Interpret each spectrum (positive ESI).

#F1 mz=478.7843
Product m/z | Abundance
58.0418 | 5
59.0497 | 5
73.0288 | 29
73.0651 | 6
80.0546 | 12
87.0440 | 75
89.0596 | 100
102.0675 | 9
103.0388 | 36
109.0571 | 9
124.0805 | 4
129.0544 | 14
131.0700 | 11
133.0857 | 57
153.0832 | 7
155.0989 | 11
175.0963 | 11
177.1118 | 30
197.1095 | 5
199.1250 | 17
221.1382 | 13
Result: Fragments with one fitting formula: 131.0700 C6H11O3+, 129.0544 C6H9O3+, 103.0388 C4H7O3+, 89.0596 C4H9O2+, 87.0440 C4H7O2+, 73.0651 C4H9O+, 73.0288 C3H5O2+, 59.0497 C3H7O+. The spectrum may be mixed. Observed at 8.6 min. CE 30.

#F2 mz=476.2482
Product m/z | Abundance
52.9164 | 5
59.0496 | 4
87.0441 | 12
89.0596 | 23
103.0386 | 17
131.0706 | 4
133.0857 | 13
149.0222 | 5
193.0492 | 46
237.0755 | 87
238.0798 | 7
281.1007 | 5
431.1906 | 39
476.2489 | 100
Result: Likely formula C22H34O10 ([M+NH4]+, ion C22H38NO10+). Confidence 0.74. Observed at 8.6 min. CE 30.
Annotated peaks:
- 476.2489 = precursor
- 431.1906 = C20H31O10+ (C2H7N lost)
- 237.0755 = C12H13O5+
- 193.0492 = C10H9O4+
- 149.0222 = C8H5O3+
- 131.0706 = C6H11O3+
- 103.0386 = C4H7O3+
- 89.0596 = C4H9O2+
- 87.0441 = C4H7O2+
- 59.0496 = C3H7O+

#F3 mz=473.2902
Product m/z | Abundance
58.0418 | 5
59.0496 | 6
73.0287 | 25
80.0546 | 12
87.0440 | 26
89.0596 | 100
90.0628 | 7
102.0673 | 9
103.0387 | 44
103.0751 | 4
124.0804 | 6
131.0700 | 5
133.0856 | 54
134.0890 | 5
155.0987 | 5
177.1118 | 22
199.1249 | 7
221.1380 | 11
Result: Fragments with one fitting formula: 103.0387 C4H7O3+, 89.0596 C4H9O2+, 87.0440 C4H7O2+, 73.0287 C3H5O2+, 59.0496 C3H7O+. The spectrum may be mixed. Observed at 8.5 min. CE 30.

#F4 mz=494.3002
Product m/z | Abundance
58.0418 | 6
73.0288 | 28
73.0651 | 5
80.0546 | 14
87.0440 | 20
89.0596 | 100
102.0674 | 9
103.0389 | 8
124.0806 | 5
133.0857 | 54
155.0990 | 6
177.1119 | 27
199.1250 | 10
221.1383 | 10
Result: Reads as multiply charged ion. This ion alone may not settle the call. Confidence 0.90. Observed at 8.6 min. CE 30.

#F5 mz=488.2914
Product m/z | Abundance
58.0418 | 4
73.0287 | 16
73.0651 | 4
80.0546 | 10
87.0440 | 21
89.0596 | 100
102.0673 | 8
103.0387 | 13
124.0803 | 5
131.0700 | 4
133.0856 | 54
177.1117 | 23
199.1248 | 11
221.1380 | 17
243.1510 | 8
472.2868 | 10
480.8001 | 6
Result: Fragments with one fitting formula: 103.0387 C4H7O3+, 89.0596 C4H9O2+, 87.0440 C4H7O2+, 73.0287 C3H5O2+. The spectrum may be mixed. Observed at 8.6 min. CE 30.

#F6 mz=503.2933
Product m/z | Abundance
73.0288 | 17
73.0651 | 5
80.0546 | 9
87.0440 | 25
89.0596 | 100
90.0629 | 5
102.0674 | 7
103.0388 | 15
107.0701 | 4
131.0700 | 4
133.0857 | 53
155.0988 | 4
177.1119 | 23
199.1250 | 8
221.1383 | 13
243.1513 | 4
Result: Fragments with one fitting formula: 103.0388 C4H7O3+, 89.0596 C4H9O2+, 87.0440 C4H7O2+, 73.0288 C3H5O2+. The spectrum may be mixed. Observed at 8.6 min. CE 30.

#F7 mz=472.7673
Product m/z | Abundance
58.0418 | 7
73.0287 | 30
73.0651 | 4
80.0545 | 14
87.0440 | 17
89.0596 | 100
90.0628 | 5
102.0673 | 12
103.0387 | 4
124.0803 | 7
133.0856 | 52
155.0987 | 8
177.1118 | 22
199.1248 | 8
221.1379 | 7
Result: Fragments with one fitting formula: 89.0596 C4H9O2+, 87.0440 C4H7O2+, 73.0287 C3H5O2+. The spectrum may be mixed. Observed at 8.6 min. CE 30.

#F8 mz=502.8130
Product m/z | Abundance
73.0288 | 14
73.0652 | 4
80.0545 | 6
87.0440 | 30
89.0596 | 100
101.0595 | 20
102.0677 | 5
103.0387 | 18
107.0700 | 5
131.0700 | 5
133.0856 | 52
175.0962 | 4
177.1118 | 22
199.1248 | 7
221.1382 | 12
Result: Fragments with one fitting formula: 131.0700 C6H11O3+, 103.0387 C4H7O3+, 101.0595 C5H9O2+, 89.0596 C4H9O2+, 87.0440 C4H7O2+, 73.0288 C3H5O2+. The spectrum may be mixed. Observed at 8.6 min. CE 30.

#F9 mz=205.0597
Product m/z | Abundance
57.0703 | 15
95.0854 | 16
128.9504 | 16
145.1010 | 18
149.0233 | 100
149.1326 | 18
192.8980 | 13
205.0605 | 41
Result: Composition C6H15NaO4P+; not identified further. This ion alone may not settle the call. Much of the strong signal is not assigned to this ion. Observed at 8.6 min. CE 30.

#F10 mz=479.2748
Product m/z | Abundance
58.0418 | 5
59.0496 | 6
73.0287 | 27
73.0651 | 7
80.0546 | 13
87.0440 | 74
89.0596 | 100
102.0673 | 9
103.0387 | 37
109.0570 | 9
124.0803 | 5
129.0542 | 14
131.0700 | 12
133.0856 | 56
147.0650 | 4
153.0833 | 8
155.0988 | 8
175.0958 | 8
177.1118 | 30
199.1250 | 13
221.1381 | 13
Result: Reads as multiply charged ion. This ion alone may not settle the call. Confidence 0.90. The spectrum may be mixed. Observed at 8.6 min. CE 30.

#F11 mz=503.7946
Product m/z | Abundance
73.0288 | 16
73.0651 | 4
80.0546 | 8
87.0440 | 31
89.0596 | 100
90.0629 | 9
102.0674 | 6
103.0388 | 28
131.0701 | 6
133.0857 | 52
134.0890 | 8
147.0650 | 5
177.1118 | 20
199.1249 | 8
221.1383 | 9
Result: Fragments with one fitting formula: 131.0701 C6H11O3+, 103.0388 C4H7O3+, 89.0596 C4H9O2+, 87.0440 C4H7O2+, 73.0288 C3H5O2+. The spectrum may be mixed. Observed at 8.6 min. CE 30.

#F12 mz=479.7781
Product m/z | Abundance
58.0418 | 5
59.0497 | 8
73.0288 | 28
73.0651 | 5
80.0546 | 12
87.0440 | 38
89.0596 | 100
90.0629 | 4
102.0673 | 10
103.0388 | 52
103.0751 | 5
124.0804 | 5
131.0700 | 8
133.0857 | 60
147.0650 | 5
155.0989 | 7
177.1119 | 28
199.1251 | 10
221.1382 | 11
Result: Fragments with one fitting formula: 131.0700 C6H11O3+, 103.0751 C5H11O2+, 103.0388 C4H7O3+, 89.0596 C4H9O2+, 87.0440 C4H7O2+, 73.0288 C3H5O2+, 59.0497 C3H7O+. The spectrum may be mixed. Observed at 8.6 min. CE 30.

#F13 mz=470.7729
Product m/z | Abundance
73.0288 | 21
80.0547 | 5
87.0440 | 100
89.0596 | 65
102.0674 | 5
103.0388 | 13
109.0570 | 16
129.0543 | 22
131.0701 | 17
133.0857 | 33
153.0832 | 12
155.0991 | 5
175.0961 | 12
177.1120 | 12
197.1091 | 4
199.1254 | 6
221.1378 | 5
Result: Fragments with one fitting formula: 131.0701 C6H11O3+, 129.0543 C6H9O3+, 103.0388 C4H7O3+, 89.0596 C4H9O2+, 87.0440 C4H7O2+, 73.0288 C3H5O2+. The spectrum may be mixed. Observed at 8.6 min. CE 30.

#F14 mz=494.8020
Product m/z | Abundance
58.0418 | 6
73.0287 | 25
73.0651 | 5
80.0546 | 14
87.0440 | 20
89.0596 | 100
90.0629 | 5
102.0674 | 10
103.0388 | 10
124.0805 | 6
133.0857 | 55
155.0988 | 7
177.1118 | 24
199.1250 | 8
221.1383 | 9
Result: Fragments with one fitting formula: 103.0388 C4H7O3+, 89.0596 C4H9O2+, 87.0440 C4H7O2+, 73.0287 C3H5O2+. The spectrum may be mixed. Observed at 8.6 min. CE 30.

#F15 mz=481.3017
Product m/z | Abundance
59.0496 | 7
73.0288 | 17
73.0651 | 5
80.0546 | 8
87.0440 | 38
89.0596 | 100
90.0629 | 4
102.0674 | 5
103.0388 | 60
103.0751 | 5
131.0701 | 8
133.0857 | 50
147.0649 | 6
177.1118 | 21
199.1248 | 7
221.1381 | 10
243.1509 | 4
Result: Ranked ion formulas (unconfirmed): C24H41N4O6+, score 0.22. Fragments with one fitting formula: 131.0701 C6H11O3+, 103.0751 C5H11O2+, 103.0388 C4H7O3+, 89.0596 C4H9O2+, 87.0440 C4H7O2+, 73.0288 C3H5O2+, 59.0496 C3H7O+. The spectrum may be mixed. Observed at 8.6 min. CE 30.

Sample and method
Acquired on: Thermo Scientific Q Exactive Plus
